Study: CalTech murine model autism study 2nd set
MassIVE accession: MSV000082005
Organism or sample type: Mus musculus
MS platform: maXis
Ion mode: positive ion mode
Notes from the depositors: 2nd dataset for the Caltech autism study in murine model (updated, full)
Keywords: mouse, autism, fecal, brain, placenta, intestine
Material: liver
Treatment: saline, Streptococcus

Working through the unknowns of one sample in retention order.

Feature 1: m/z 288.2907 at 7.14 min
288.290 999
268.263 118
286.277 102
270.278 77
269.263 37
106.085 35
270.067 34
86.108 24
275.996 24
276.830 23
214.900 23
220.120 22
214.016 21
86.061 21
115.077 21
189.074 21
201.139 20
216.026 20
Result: Best ion formula, uncertain: C17H38NO2+.

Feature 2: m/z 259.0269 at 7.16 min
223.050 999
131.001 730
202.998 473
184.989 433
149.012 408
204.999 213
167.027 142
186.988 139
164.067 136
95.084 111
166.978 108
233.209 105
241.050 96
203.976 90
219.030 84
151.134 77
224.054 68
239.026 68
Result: Reads as metal adduct ion.

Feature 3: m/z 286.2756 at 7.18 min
268.263 999 C17H34NO+ (H2O lost)
286.276 799 C17H36NO2+ precursor
163.088 102
253.143 97
202.951 70
139.005 67
142.084 67
270.175 67
284.335 67
193.996 65
226.988 60
242.942 60
242.245 57
270.263 57
106.084 55
167.020 55
194.996 55
265.024 55
Result: C17H36NO2+; most likely C17H35NO2 as [M+H]+. No structure assigned.

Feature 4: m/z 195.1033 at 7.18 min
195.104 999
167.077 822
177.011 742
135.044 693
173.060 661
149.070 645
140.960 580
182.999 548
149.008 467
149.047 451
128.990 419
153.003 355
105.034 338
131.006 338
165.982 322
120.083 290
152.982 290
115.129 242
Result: Best ion formula, uncertain: C11H15O3+. A better scan would help confirm this.

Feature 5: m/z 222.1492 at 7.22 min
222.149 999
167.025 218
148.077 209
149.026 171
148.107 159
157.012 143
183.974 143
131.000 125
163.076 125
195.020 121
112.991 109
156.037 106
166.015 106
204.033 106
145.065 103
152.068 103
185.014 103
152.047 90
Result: Best ion formula, uncertain: C13H20NO2+. Much of the strong signal is not assigned to this ion.

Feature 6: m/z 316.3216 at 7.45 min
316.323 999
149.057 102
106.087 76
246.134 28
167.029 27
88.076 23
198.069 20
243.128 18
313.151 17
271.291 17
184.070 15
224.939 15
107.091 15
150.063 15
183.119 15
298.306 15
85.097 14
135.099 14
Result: Best ion formula, uncertain: C19H42NO2+.

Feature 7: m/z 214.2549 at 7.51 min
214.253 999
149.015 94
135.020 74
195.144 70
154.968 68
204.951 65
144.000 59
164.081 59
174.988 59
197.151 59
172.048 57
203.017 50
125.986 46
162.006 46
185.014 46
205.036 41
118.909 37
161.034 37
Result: Best ion formula, uncertain: C14H32N+. A better scan would help confirm this.

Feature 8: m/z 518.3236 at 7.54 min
184.073 999 C5H15NO4P+
518.324 531 C26H49NO7P+ precursor
125.000 66 C2H6O4P+
185.076 54
Result: Likely the lipid LPC 18:3 (C26H48NO7P, [M+H]+).

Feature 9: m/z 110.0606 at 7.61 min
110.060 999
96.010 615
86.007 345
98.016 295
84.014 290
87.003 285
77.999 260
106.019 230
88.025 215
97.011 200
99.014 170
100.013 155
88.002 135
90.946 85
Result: Best ion formula, uncertain: C6H8NO+. A better scan would help confirm this. Much of the strong signal is not assigned to this ion.

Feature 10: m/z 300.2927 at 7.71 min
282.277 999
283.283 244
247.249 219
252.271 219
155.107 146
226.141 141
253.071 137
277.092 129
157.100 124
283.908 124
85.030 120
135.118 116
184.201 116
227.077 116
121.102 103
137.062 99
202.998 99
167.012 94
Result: Best ion formula, uncertain: C18H38NO2+. A better scan would help confirm this.

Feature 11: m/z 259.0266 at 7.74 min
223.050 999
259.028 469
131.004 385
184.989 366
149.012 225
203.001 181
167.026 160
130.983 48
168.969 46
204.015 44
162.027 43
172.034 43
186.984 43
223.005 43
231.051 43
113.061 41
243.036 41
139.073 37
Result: Likely iron adduct ion: FeC9H15O5+.

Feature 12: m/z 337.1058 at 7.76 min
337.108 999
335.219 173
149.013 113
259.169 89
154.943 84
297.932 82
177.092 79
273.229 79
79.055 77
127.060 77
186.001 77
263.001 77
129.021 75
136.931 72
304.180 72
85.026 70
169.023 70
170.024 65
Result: Fragments with one fitting formula: 79.055 C6H7+.

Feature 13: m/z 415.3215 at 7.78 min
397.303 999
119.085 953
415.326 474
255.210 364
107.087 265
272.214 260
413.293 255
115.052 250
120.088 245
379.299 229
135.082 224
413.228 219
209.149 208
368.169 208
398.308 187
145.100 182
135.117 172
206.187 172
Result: The ion is C27H43O3+.

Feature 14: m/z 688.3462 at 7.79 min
688.345 999 C33H55NO12P+ precursor
385.273 563
188.091 507 C8H14NO4+
604.309 311
670.333 292 C33H53NO11P+ (H2O lost)
652.321 230 C33H51NO10P+ (2 H2O lost)
206.097 160 C15H12N+
220.036 153 C7H11NO5P+
605.311 144
386.280 128 C21H41NO3P+
671.326 123
122.059 122 C7H8NO+
189.097 87
586.287 87
653.320 86
634.309 82 C30H51O12P+•
140.072 67 C7H10NO2+
294.078 56 C17H12NO4+
Result: [M+H]+ of C33H54NO12P; a weak lead is CCC=CCC=CCC=CCC=CCC=CCC=CCCC(=O)OC(CO)COP(=O)(O)OCCNCC1(O)OCC(O)C(O)C1O or something close to it.
Structure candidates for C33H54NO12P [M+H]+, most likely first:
- CCC=CCC=CCC=CCC=CCC=CCC=CCCC(=O)OC(CO)COP(=O)(O)OCCNCC1(O)OCC(O)C(O)C1O 37%
- CCC=CCC=CCC=CCC=CCC=CCC=CCCC(=O)OCC(O)COP(=O)(O)OCCNCC1(O)OCC(O)C(O)C1O 33%
- something else 30%

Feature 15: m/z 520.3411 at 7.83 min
184.074 999 C5H15NO4P+
520.341 523 C26H51NO7P+ precursor
125.000 57 C2H6O4P+
185.077 53
86.096 22
Result: Likely the lipid LPC 18:2 (C26H50NO7P, [M+H]+).

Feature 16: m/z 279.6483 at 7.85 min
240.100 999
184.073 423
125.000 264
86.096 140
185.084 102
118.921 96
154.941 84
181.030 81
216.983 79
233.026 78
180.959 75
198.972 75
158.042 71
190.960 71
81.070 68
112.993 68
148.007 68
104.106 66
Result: No confident match or formula.

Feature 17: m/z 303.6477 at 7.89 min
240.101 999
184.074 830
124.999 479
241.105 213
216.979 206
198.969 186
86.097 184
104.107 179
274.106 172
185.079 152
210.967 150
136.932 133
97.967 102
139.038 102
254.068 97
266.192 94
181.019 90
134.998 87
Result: Fragments with one fitting formula: 86.097 C5H12N+.

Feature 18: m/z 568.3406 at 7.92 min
184.074 999 C5H15NO4P+
568.341 693 C30H51NO7P+ precursor
125.000 46 C2H6O4P+
185.078 41
Result: Likely the lipid LPC 22:6 (C30H50NO7P, [M+H]+).

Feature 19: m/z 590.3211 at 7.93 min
590.325 999 C30H50NNaO7P+ precursor
531.248 306 C27H41NaO7P+ (C3H9N lost)
146.983 226 C2H5NaO4P+
532.250 175
587.321 132
86.096 110 C5H12N+
407.255 103
587.817 91
385.273 77
386.273 61
117.069 36 C9H9+
184.074 36
131.091 35
171.114 34
367.195 33
532.191 32
573.319 32 C30H49NNaO6P+•
145.097 31
Result: Tentatively the lipid LPC 22:6 (C30H50NO7P, [M+Na]+).

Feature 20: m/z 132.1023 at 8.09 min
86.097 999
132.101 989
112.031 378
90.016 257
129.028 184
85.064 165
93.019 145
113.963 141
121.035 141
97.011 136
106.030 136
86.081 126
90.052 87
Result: Losses from the precursor: CH2O2 to 86.097. Fragments with one fitting formula: 86.097 C5H12N+. Possible markers: 86.097 (leucine or isoleucine immonium).

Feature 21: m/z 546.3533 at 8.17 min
184.074 999 C5H15NO4P+
546.354 616 C28H53NO7P+ precursor
544.338 104
104.109 95
86.097 75 C5H12N+
134.999 75
448.970 59
322.979 54
248.068 46 C9H15NO5P+
174.036 45
503.909 44
177.169 42
461.065 42
427.011 41
475.074 41
526.513 41
125.003 38
185.074 37
Result: Tentatively the lipid LPC 20:3 (C28H52NO7P, [M+H]+).

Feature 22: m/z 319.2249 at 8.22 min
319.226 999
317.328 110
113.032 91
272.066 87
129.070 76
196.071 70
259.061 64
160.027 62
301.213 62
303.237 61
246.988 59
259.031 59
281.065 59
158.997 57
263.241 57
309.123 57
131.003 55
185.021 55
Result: Best ion formula, uncertain: C18H32NaO3+. Another ion of the same compound would help confirm this.

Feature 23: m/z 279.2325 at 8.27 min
279.234 999 C18H31O2+ precursor
95.085 300 C7H11+ (C11H20O2 lost)
81.069 291 C6H9+ (C12H22O2 lost)
109.102 80 C8H13+ (C10H18O2 lost)
173.134 71
123.115 65
209.153 64 C13H21O2+ (C5H10 lost)
195.141 63
137.130 53
151.152 48
121.103 45
147.116 42 C11H15+ (C7H16O2 lost)
187.149 38
223.175 37
261.225 37
105.070 31 C8H9+ (C10H22O2 lost)
163.147 29
224.170 29
Result: The ion is C18H31O2+. A better scan would help confirm this.

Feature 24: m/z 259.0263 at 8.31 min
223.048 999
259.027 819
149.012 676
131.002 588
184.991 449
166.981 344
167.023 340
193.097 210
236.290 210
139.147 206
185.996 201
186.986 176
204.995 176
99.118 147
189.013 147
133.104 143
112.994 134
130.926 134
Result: Likely iron adduct ion: FeC9H15O5+. A better scan would help confirm this.

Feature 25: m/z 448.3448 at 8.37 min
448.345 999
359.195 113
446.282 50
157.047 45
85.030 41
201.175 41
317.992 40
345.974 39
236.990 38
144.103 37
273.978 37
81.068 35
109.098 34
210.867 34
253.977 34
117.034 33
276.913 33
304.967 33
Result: Best ion formula, uncertain: C27H46NO4+. A better scan would help confirm this.
